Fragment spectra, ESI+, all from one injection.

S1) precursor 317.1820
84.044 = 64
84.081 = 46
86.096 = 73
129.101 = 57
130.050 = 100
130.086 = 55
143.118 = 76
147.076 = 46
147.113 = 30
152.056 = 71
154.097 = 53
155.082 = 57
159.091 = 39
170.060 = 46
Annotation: C13H25N4O5+; most likely C13H24N4O5 as [M+H]+. No structure assigned. A better scan would help confirm this. (p = 0.81). RT = 0.4 min.
Peak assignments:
84.044 = C4H6NO+
84.081 = C5H10N+
86.096 = C5H12N+
130.050 = C5H8NO3+
143.118 = C7H15N2O+
147.076 = C5H11N2O3+
152.056 = C4H10NO5+
154.097 = C7H12N3O+
155.082 = C7H11N2O2+
159.091 = C10H11N2+
170.060 = C11H8NO+
Candidates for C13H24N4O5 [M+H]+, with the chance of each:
0.40 Gln-Ala-Val, CC(NC(=O)C(N)CCC(N)=O)C(=O)NC(C(=O)O)C(C)C
0.60 other

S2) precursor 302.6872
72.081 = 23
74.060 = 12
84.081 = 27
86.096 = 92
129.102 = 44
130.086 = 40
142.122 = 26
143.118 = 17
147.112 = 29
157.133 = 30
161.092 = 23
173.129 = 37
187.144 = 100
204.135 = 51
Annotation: By mass alone: 86.096 C5H12N+, 84.081 C5H10N+, 74.060 C3H8NO+, 72.081 C4H10N+. Possible markers: 86.096 (leucine or isoleucine immonium), 84.081 (lysine or pipecolate immonium). No formula scored well. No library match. RT = 0.6 min

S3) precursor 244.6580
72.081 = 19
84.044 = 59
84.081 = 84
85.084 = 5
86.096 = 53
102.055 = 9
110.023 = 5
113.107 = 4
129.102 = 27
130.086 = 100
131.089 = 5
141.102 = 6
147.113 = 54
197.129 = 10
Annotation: No formula scored well. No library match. RT = 0.6 min

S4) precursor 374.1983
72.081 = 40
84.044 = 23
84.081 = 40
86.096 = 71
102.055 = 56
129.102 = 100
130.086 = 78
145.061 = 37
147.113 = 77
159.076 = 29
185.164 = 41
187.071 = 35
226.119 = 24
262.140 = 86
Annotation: By mass alone: 102.055 C4H8NO2+, 86.096 C5H12N+, 84.081 C5H10N+, 72.081 C4H10N+. Possible markers: 86.096 (leucine or isoleucine immonium), 84.081 (lysine or pipecolate immonium). No formula scored well. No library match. RT = 0.5 min

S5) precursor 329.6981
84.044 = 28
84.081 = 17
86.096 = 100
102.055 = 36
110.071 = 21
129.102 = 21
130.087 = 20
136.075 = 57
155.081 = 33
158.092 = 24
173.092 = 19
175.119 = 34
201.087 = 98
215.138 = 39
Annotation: By mass alone: 102.055 C4H8NO2+, 86.096 C5H12N+, 84.081 C5H10N+. Possible markers: 86.096 (leucine or isoleucine immonium), 84.081 (lysine or pipecolate immonium). No formula scored well. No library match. RT = 0.7 min

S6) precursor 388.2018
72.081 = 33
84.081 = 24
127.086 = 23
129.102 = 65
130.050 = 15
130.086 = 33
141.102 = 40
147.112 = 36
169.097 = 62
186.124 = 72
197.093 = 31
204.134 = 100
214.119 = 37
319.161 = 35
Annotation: By mass alone: 84.081 C5H10N+, 72.081 C4H10N+. Possible markers: 84.081 (lysine or pipecolate immonium). No formula scored well. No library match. RT = 0.4 min

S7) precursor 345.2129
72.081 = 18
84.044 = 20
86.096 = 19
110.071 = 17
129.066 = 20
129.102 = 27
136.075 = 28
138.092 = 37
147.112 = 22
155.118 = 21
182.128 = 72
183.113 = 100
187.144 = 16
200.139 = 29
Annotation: [M+H]+ of C15H28N4O5; a weak lead is Gln-Val-Val, CC(C)C(NC(=O)C(NC(=O)C(N)CCC(N)=O)C(C)C)C(=O)O or something close to it. (p = 0.51). RT = 0.8 min.
Peak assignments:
72.081 = C4H10N+
84.044 = C4H6NO+
86.096 = C5H12N+
110.071 = C5H8N3+
129.066 = C5H9N2O2+
138.092 = C8H12NO+
155.118 = C8H15N2O+
182.128 = C9H16N3O+
183.113 = C9H15N2O2+
187.144 = C9H19N2O2+
200.139 = C9H18N3O2+
Candidates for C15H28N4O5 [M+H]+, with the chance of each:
0.39 Gln-Val-Val, CC(C)C(NC(=O)C(NC(=O)C(N)CCC(N)=O)C(C)C)C(=O)O
0.61 other

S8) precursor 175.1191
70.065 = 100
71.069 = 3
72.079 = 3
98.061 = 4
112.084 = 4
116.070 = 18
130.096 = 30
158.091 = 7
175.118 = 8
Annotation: [M+H]+ of C6H14N4O2, probably Arginine, NC(N)=NCCCC(N)C(=O)O. Likely class: Carboxylic acids and derivatives. (p = 0.85). RT = 0.3 min.
Peak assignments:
70.065 = C4H8N+
116.070 = C5H10NO2+ loss of CH5N3
158.091 = C6H12N3O2+ loss of NH3
Candidates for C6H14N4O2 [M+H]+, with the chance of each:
0.85 Arginine, NC(N)=NCCCC(N)C(=O)O
0.15 other

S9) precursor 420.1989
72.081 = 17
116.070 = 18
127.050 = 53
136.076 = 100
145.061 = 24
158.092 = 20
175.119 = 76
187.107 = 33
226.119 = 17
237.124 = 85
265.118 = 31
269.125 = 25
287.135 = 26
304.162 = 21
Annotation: By mass alone: 116.070 C5H10NO2+, 72.081 C4H10N+. No formula scored well. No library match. RT = 0.8 min

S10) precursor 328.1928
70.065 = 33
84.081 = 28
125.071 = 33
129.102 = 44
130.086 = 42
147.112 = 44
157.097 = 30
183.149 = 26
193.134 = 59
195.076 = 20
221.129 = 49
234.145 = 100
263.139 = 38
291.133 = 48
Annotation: By mass alone: 84.081 C5H10N+, 70.065 C4H8N+. Possible markers: 84.081 (lysine or pipecolate immonium), 70.065 (proline immonium). No formula scored well. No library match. RT = 0.9 min

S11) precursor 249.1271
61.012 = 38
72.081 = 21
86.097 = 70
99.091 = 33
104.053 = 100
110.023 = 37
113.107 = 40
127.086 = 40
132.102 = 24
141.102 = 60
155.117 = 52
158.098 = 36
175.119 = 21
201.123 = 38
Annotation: Ion formula probably C10H21N2O3S+. Likely class: Carboxylic acids and derivatives. (p = 0.60). RT = 0.7 min.
Peak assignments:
61.012 = C2H5S+
72.081 = C4H10N+
86.097 = C5H12N+
99.091 = C5H11N2+
104.053 = C4H10NS+
110.023 = C5H4NO2+
113.107 = C6H13N2+
127.086 = C6H11N2O+
132.102 = C6H14NO2+
141.102 = C7H13N2O+
155.117 = C8H15N2O+ loss of C2H6O2S
158.098 = C8H16NS+ loss of C2H5NO3
201.123 = C9H17N2O3+ loss of CH4S

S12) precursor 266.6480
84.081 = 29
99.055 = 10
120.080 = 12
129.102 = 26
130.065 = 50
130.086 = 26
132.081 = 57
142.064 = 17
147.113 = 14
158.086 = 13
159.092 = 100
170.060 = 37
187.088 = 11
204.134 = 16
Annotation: No formula scored well. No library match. RT = 0.8 min

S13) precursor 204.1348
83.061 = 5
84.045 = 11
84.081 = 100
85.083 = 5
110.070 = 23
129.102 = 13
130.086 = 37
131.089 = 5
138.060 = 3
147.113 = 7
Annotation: [M+H]+ of C8H17N3O3; a weak lead is GK dipeptide, NCCCCC(NC(=O)CN)C(=O)O or something close to it. Likely class: Carboxylic acids and derivatives. (p = 0.55). RT = 0.2 min.
Peak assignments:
83.061 = C4H7N2+
84.045 = C4H6NO+
84.081 = C5H10N+
110.070 = C5H8N3+ loss of C3H10O3
Candidates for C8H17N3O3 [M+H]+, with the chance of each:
0.55 GK dipeptide, NCCCCC(NC(=O)CN)C(=O)O
0.45 other

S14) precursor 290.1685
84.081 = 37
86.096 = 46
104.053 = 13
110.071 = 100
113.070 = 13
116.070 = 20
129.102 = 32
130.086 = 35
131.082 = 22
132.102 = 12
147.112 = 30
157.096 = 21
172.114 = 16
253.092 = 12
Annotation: C12H24N3O5+; most likely C12H23N3O5 as [M+H]+. No structure assigned. A better scan would help confirm this. (p = 0.74). RT = 0.7 min.
Peak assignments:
84.081 = C5H10N+
86.096 = C5H12N+
110.071 = C5H8N3+
113.070 = C5H9N2O+
116.070 = C5H10NO2+
131.082 = C5H11N2O2+
132.102 = C6H14NO2+
157.096 = C7H13N2O2+

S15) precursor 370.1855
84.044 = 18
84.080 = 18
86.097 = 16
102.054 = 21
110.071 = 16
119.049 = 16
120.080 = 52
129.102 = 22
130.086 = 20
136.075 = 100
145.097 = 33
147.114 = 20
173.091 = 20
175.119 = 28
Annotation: By mass alone: 102.054 C4H8NO2+, 86.097 C5H12N+, 84.080 C5H10N+. Possible markers: 86.097 (leucine or isoleucine immonium), 84.080 (lysine or pipecolate immonium). No formula scored well. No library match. RT = 0.8 min

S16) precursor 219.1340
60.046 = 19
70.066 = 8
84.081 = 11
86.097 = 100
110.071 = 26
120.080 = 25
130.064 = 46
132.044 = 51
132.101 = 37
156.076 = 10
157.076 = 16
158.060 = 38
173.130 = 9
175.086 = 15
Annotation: [M+H]+ of C9H18N2O4; a weak lead is Serylleucine, CC(C)CC(NC(=O)C(N)CO)C(=O)O or something close to it. Likely class: Carboxylic acids and derivatives. (p = 0.50). RT = 0.6 min.
Peak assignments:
60.046 = C2H6NO+
70.066 = C4H8N+
84.081 = C5H10N+
86.097 = C5H12N+
130.064 = C9H8N+ loss of H11NO4
132.101 = C6H14NO2+ loss of C3H5NO2
173.130 = C8H17N2O2+ loss of CH2O2
Candidates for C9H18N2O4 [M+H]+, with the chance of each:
0.19 Serylleucine, CC(C)CC(NC(=O)C(N)CO)C(=O)O
0.06 Ser-Ile, CCC(C)C(NC(=O)C(N)CO)C(=O)O
0.03 Leu-Ser, CC(C)CC(N)C(=O)NC(CO)C(=O)O
0.72 other

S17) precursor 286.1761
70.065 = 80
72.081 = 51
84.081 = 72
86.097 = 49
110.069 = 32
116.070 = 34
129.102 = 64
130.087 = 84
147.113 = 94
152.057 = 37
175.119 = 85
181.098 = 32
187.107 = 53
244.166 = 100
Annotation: C13H24N3O4+; most likely C13H23N3O4 as [M+H]+. No structure assigned. (p = 0.82). RT = 0.5 min.
Peak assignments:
70.065 = C4H8N+
72.081 = C4H10N+
84.081 = C5H10N+
86.097 = C5H12N+
110.069 = C5H8N3+
116.070 = C5H10NO2+
181.098 = C9H13N2O2+
187.107 = C8H15N2O3+ loss of C5H9NO
244.166 = C11H22N3O3+ loss of C2H2O

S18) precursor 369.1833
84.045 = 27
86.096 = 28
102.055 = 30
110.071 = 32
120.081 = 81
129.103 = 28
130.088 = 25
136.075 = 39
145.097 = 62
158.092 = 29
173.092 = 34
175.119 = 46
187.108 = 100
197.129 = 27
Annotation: By mass alone: 102.055 C4H8NO2+, 86.096 C5H12N+. Possible markers: 86.096 (leucine or isoleucine immonium). Tentative formulas, best first: C21H25N2O4+, score 0.27. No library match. RT = 0.8 min

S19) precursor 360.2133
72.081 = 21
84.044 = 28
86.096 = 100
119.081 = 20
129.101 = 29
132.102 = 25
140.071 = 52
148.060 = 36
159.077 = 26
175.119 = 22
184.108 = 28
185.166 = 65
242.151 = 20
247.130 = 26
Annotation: Ion formula probably C16H30N3O6+. (p = 0.59). RT = 0.8 min.
Peak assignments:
72.081 = C4H10N+
84.044 = C4H6NO+
86.096 = C5H12N+
119.081 = C4H11N2O2+
132.102 = C6H14NO2+
140.071 = C7H10NO2+
148.060 = C5H10NO4+
159.077 = C6H11N2O3+
184.108 = C8H14N3O2+
185.166 = C10H21N2O+
242.151 = C11H20N3O3+
247.130 = C10H19N2O5+
Candidates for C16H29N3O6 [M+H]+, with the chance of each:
0.23 Leu-Val-Glu, CC(C)CC(N)C(=O)NC(C(=O)NC(CCC(=O)O)C(=O)O)C(C)C
0.08 Ile-Val-Glu, CCC(C)C(N)C(=O)NC(C(=O)NC(CCC(=O)O)C(=O)O)C(C)C
0.05 Val-Leu-Glu, CC(C)CC(NC(=O)C(N)C(C)C)C(=O)NC(CCC(=O)O)C(=O)O
0.04 Glu-Ile-Val, CCC(C)C(NC(=O)C(N)CCC(=O)O)C(=O)NC(C(=O)O)C(C)C
0.04 Val-Ile-Glu, CCC(C)C(NC(=O)C(N)C(C)C)C(=O)NC(CCC(=O)O)C(=O)O
0.56 other

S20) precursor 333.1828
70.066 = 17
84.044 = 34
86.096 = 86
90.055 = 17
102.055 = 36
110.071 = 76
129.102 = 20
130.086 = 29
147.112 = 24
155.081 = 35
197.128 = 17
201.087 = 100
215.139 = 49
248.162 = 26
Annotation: By mass alone: 102.055 C4H8NO2+, 90.055 C3H8NO2+, 86.096 C5H12N+, 70.066 C4H8N+. Possible markers: 86.096 (leucine or isoleucine immonium), 70.066 (proline immonium). Tentative formulas, best first: C18H25N2O4+, score 0.21. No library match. RT = 0.7 min

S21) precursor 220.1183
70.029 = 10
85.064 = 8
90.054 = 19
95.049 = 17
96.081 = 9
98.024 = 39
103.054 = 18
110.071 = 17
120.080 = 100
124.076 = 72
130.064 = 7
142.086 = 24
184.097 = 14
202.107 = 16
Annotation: [M+H]+ of C9H17NO5, probably pantothenic acid, CC(C)(CO)C(O)C(=O)NCCC(=O)O. (p = 0.87). RT = 0.6 min.
Peak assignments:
70.029 = C3H4NO+
85.064 = C5H9O+
90.054 = C3H8NO2+
95.049 = C6H7O+
96.081 = C6H10N+
98.024 = C4H4NO2+
103.054 = C8H7+
124.076 = C7H10NO+ loss of C2H8O4
130.064 = C9H8N+ loss of H10O5
142.086 = C7H12NO2+ loss of C2H6O3
184.097 = C9H14NO3+ loss of 2 H2O
202.107 = C9H16NO4+ loss of H2O
Candidates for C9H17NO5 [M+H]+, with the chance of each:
0.87 pantothenic acid, CC(C)(CO)C(O)C(=O)NCCC(=O)O
0.13 other

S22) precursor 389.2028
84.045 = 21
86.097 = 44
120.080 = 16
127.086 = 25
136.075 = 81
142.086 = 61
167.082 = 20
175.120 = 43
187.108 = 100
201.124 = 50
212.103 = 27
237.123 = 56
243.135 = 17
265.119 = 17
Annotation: C16H29N4O7+; most likely C16H28N4O7 as [M+H]+. No structure assigned. A better scan would help confirm this. (p = 0.83). RT = 1.0 min.
Peak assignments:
84.045 = C4H6NO+
86.097 = C5H12N+
127.086 = C6H11N2O+
142.086 = C7H12NO2+
167.082 = C8H11N2O2+
187.108 = C8H15N2O3+
201.124 = C9H17N2O3+
212.103 = C9H14N3O3+
237.123 = C12H17N2O3+
243.135 = C11H19N2O4+
265.119 = C13H17N2O4+
Candidates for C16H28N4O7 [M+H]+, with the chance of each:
0.09 CC(C)CC(NC(=O)C(N)CC(=O)O)C(=O)NC(C)C(=O)NC(C)C(=O)O (in silico)
0.04 CCC(C)C(NC(=O)C(N)CC(=O)O)C(=O)NC(C)C(=O)NC(C)C(=O)O (in silico)
0.87 other

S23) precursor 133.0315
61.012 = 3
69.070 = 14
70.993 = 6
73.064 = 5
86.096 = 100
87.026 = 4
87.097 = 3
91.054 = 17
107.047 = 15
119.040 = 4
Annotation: By mass alone: 69.070 C5H9+. No formula scored well. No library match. RT = 0.3 min

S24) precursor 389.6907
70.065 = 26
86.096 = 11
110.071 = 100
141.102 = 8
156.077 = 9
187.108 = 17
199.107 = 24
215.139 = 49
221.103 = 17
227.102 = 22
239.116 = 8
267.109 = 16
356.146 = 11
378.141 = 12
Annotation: By mass alone: 86.096 C5H12N+, 70.065 C4H8N+. Possible markers: 70.065 (proline immonium). No formula scored well. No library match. RT = 0.8 min

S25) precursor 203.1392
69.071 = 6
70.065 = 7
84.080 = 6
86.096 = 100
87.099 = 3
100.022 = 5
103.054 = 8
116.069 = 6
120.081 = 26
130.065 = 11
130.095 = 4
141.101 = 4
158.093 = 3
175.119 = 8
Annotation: C9H19N2O3+; most likely C9H18N2O3 as [M+H]+. No structure assigned. Likely class: Carboxylic acids and derivatives. (p = 0.84). RT = 0.4 min.
Peak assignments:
69.071 = C5H9+
70.065 = C4H8N+
84.080 = C5H10N+
86.096 = C5H12N+
103.054 = C8H7+
116.069 = C5H10NO2+ loss of C4H9NO

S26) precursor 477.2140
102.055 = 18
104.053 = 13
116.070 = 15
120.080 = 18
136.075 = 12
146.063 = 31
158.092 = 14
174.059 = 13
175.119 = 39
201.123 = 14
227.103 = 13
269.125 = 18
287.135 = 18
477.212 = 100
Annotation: Ion formula probably C18H33N6O7S+. (p = 0.68). RT = 0.8 min.
Peak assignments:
102.055 = C4H8NO2+
104.053 = C4H10NS+
116.070 = C5H10NO2+
146.063 = C6H12NOS+
158.092 = C6H12N3O2+
174.059 = C7H12NO2S+
201.123 = C9H17N2O3+
477.212 = C18H33N6O7S+ (precursor)
Candidates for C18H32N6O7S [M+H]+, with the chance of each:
0.12 CSCCC(NC(C)=O)C(=O)NC(CCC(=O)O)C(=O)NC(CCCNC(=N)N)C(=O)O (in silico)
0.88 other

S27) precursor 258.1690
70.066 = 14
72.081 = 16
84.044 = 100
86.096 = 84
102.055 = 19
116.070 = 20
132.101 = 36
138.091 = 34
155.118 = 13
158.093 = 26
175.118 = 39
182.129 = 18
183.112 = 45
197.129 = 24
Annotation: By mass alone: 116.070 C5H10NO2+, 102.055 C4H8NO2+, 86.096 C5H12N+, 72.081 C4H10N+, 70.066 C4H8N+. Possible markers: 86.096 (leucine or isoleucine immonium). No formula scored well. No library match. RT = 0.7 min

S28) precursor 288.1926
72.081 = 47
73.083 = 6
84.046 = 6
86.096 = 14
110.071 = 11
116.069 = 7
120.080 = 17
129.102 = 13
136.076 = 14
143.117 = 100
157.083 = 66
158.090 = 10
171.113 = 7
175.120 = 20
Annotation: [M+H]+ of C13H25N3O4; a weak lead is Ala-Val-Val, CC(N)C(=O)NC(C(=O)NC(C(=O)O)C(C)C)C(C)C or something close to it. A better scan would help confirm this. (p = 0.55). RT = 0.9 min.
Peak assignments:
72.081 = C4H10N+
84.046 = C4H6NO+
86.096 = C5H12N+
110.071 = C5H8N3+
116.069 = C5H10NO2+
143.117 = C7H15N2O+
171.113 = C8H15N2O2+
Candidates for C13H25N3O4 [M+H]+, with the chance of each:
0.55 Ala-Val-Val, CC(N)C(=O)NC(C(=O)NC(C(=O)O)C(C)C)C(C)C
0.45 other

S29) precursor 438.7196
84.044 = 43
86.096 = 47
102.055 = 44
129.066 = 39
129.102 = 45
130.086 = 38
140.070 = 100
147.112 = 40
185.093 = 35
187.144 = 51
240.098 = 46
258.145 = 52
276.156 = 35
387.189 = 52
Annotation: By mass alone: 102.055 C4H8NO2+, 86.096 C5H12N+. Possible markers: 86.096 (leucine or isoleucine immonium). No formula scored well. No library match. RT = 0.5 min

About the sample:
Source: Mus musculus
Instrument: impact
Method: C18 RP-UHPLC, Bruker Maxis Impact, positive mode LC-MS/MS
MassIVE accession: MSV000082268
